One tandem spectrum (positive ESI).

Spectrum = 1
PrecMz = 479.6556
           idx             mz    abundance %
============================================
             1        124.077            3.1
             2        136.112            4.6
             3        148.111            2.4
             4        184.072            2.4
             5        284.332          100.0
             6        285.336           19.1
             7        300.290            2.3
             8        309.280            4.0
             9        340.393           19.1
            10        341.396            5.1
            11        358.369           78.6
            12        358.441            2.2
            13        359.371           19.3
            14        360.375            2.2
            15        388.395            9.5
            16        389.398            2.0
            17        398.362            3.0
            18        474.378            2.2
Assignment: Likely siloxane background ion. A better scan would help confirm this. Eluted at 810 s.

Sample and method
Organism listed for the study: Water
Sample: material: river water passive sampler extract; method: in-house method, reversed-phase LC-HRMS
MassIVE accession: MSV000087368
